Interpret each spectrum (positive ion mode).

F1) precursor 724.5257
120.964	7
125.088	5
145.996	7
148.992	4
164.009	19
168.035	4
184.073	17
195.059	4
265.252	5
291.170	4
339.286	11
364.266	6
390.285	4
434.756	5
441.233	10 <C21H39NaO6P+>
561.527	5 <C37H69O3+>
562.522	5
583.507	7 <C37H68NaO3+>
585.507	4
588.542	4 <C35H75NO3P+>
617.559	5
663.452	5
681.482	21 <C37H71NaO7P+ (loss of C2H5N)>
685.438	21
686.426	9
721.485	5
722.635	5
724.527	100 <C39H76NNaO7P+ (precursor)>
Annotation: Tentative composition C39H76NNaO7P+. tR 12.7 min.

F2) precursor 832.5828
86.097	16 <C5H12N+>
97.061	5 <C4H10NaO+>
104.106	5 <C5H14NO+>
146.983	32
181.069	6
184.072	100
185.075	5
203.178	6
282.277	5 <C18H36NO+>
315.107	6
464.336	5
512.430	6
575.302	6
627.533	19
649.515	41
650.526	8
651.544	8
652.632	8
670.636	11
671.640	6 <C45H83O3+>
773.503	14 <C43H75NaO8P+ (loss of C3H9N)>
774.521	13
775.520	17 <C43H77NaO8P+ (loss of C3H7N)>
776.576	9
829.682	5
830.555	7
830.589	8
832.583	90 <C46H84NNaO8P+ (precursor)>
Annotation: Tentative composition C46H84NNaO8P+. tR 12.2 min.

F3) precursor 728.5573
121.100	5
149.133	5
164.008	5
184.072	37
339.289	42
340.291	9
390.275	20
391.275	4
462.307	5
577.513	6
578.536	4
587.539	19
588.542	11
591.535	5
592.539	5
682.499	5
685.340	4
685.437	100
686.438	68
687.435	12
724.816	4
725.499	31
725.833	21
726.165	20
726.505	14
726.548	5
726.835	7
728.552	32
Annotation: Tentative composition C41H79NO7P+. Much of the strong signal is not assigned to this ion. tR 12.9 min.

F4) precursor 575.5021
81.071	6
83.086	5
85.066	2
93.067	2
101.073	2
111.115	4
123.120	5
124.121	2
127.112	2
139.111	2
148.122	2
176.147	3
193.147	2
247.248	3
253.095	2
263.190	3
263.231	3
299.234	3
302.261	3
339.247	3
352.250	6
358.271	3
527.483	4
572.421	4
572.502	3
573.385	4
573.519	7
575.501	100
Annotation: By mass alone: 111.115 C8H15+, 83.086 C6H11+, 81.071 C6H9+. tR 13.0 min.

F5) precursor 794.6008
184.072	100 <C5H15NO4P+>
185.076	5
653.552	12
654.551	6
790.574	8
791.578	10
792.589	8
794.603	53 <C46H85NO7P+ (precursor)>
Annotation: Tentative composition C46H85NO7P+. tR 12.4 min.

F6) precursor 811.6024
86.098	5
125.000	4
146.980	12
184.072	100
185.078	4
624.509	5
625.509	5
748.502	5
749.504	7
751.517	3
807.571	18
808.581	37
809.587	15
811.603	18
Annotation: Likely the lipid PC 38:4 (C46H84NO8P, [M+H]+). What was isolated is the M+1 isotope of that ion. tR 12.1 min.

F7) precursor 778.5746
119.089	4
145.998	5 <C4H5NO3P+>
146.978	4
164.007	7
184.071	100 <C5H15NO4P+>
185.075	11
267.174	4
361.270	14 <C23H37O3+>
387.281	11
389.298	5
393.302	4 <C24H41O4+>
418.306	5
577.531	4
603.537	4 <C39H71O4+>
625.512	4
634.527	6 <C39H73NO3P+>
637.559	10 <C43H73O3+>
638.567	5
639.569	10 <C43H75O3+>
723.498	6
724.500	4
731.507	10
732.494	8
774.542	17
774.598	9
775.539	28
776.555	24
778.579	24 <C45H81NO7P+ (precursor)>
Annotation: Tentative composition C45H81NO7P+. tR 12.6 min.

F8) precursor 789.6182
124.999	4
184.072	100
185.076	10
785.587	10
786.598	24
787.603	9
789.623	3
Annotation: Likely the lipid PC 36:1 (C44H86NO8P, [M+H]+). What was isolated is the M+1 isotope of that ion. tR 12.0 min.

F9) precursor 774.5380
125.000	5 <C2H6O4P+>
164.006	16
184.073	100 <C5H15NO4P+>
185.075	9
307.297	6 <C21H39O+>
361.265	3
463.223	6 <C25H36O6P+>
629.547	8
630.550	4
633.522	8
731.504	18 <C43H72O7P+ (loss of C2H5N)>
732.506	11
770.573	8
771.613	3
772.586	33
774.544	58 <C45H77NO7P+ (precursor)>
Annotation: Tentative composition C45H77NO7P+. Likely class: Glycerophospholipids. This scan alone may not settle the call. tR 12.4 min.

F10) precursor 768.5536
86.096	6 <C5H12N+>
120.965	5
124.996	5
145.996	3
146.981	12
164.007	8
184.073	100 <C5H15NO4P+>
185.074	4
341.306	4
563.506	8 <C36H67O4+>
564.505	5
585.484	12
586.487	4
603.532	6
625.505	6
627.534	19 <C41H71O4+>
628.543	12 <C37H75NO4P+>
629.547	5
709.484	10 <C40H70O8P+ (loss of C3H9N)>
710.484	5
723.491	4
764.523	12
764.866	13
765.199	13
765.537	5
765.871	5
766.538	28
768.559	76 <C43H79NO8P+ (precursor)>
Annotation: Tentative composition C43H79NO8P+. tR 12.2 min.

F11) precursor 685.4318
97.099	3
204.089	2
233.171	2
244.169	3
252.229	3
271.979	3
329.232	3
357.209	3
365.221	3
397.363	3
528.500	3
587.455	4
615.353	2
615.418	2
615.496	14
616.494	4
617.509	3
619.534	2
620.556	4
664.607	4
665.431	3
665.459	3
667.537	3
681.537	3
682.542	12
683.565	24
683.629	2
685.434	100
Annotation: Losses from the precursor: H3PO4 to 587.455. By mass alone: 97.099 C7H13+. tR 12.8 min.

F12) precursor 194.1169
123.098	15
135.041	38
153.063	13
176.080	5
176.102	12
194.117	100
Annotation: Tentative composition C11H16NO2+. This scan alone may not settle the call. tR 12.7 min.

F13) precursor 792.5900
86.095	4
125.000	4
146.981	4
184.072	100 <C5H15NO4P+>
185.075	8
605.542	6
606.556	3
788.575	6
788.614	11
789.552	5
789.616	11
790.554	7
790.613	4
792.592	15 <C46H83NO7P+ (precursor)>
Annotation: C46H83NO7P+; most likely C46H82NO7P as [M+H]+. No structure assigned. tR 11.9 min.

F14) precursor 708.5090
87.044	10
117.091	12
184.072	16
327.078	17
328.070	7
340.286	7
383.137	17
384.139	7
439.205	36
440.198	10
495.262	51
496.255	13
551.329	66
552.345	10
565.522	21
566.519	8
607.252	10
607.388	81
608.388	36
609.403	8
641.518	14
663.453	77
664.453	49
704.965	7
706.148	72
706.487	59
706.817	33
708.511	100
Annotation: Losses from the precursor: C2H7N to 663.453. By mass alone: 87.044 C4H7O2+. tR 12.8 min.

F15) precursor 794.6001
124.998	4 <C2H6O4P+>
146.981	6
184.072	100 <C5H15NO4P+>
185.076	4
606.551	4
611.506	3
629.562	4
651.536	3
653.541	4
654.573	3
736.504	4
791.554	6
792.555	11
794.599	24 <C46H85NO7P+ (precursor)>
Annotation: Likely the lipid PC O-38:5 (C46H84NO7P, [M+H]+). tR 12.8 min.

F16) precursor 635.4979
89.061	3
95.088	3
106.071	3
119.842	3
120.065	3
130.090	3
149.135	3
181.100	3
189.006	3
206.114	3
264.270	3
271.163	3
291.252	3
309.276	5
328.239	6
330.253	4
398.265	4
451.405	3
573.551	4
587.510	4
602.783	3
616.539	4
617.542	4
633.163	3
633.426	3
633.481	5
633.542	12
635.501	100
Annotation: By mass alone: 120.065 C4H10NO3+, 89.061 C4H9O2+. Commonly read as 89.061 (polyethylene glycol unit), though other structures fit. tR 12.5 min.

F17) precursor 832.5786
86.096	11 <C5H12N+>
146.979	20
158.129	4
184.071	78
185.079	13
323.251	4
342.296	6 <C20H40NO3+>
345.728	4
361.271	7
460.984	4
489.231	4
551.501	5
627.527	5
649.155	5
649.515	52
650.526	19
650.617	5
651.496	4
651.526	5
652.504	10
730.976	4
771.486	4
773.401	5
773.510	36 <C43H75NaO8P+ (loss of C3H9N)>
774.516	19
774.590	4
830.309	4
832.586	100 <C46H84NNaO8P+ (precursor)>
Annotation: Tentative composition C46H84NNaO8P+. tR 13.0 min.

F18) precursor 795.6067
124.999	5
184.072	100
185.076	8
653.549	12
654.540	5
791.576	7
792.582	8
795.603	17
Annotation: Likely the lipid PC O-38:5 (C46H84NO7P, [M+H]+). What was isolated is the M+1 isotope of that ion. tR 12.4 min.

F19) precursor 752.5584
85.096	13
86.092	14
123.117	18 <C9H15+>
145.098	17
166.130	13
184.073	61 <C5H15NO4P+>
269.219	13
361.274	87 <C23H37O3+>
362.277	21
377.754	13
389.308	14
392.287	47
393.290	13
484.295	24
504.321	13
551.401	13 <C29H60O7P+>
552.509	16 <C38H66NO+>
587.550	17
588.535	14 <C38H70NO3+>
611.546	33
612.523	19
612.558	14
613.555	25 <C41H73O3+>
615.495	20
697.473	22
707.503	29 <C41H72O7P+ (loss of C2H7N)>
750.547	79
752.558	100 <C43H79NO7P+ (precursor)>
Annotation: Tentative composition C43H79NO7P+. tR 13.0 min.

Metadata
Mass spectrometer: maXis
Run type: blank
Data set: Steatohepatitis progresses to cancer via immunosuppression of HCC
Keywords: HCC, NAFLD, NASH
MassIVE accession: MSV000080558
